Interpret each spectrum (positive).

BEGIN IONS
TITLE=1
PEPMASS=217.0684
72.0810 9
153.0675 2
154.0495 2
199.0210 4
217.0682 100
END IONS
Tentative composition C7H14NaO6+. This ion alone may not settle the call. Elutes at 84 s.

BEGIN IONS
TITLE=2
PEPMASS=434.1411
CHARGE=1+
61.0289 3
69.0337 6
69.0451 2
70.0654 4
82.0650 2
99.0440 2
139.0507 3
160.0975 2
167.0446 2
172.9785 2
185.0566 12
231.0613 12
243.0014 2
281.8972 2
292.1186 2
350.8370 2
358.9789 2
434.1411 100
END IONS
Neutral losses: C8H13NO5 to 231.0613. By mass alone: 160.0975 C7H14NO3+, 139.0507 C6H7N2O2+, 99.0440 C5H7O2+, 82.0650 C5H8N+, 70.0654 C4H8N+, 69.0451 C3H5N2+, 69.0337 C4H5O+, 61.0289 C2H5O2+. Tentative formulas, best first: C16H24N3O11+, score 0.47. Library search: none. Elutes at 85 s.

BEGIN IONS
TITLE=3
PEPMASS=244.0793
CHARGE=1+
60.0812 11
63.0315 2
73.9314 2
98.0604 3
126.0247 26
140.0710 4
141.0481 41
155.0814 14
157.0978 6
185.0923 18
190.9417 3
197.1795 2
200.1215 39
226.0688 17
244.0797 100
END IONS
C8H15NNaO6+; most likely C8H15NO6 as [M+Na]+. No structure assigned. Elutes at 85 s.

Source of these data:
Source: Camellia sinensis
Acquired on: Thermo Q-Exactive Focus
Material: dark tea leaves
Title: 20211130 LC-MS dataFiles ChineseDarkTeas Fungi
Tags: Chinese dark teas, fungi
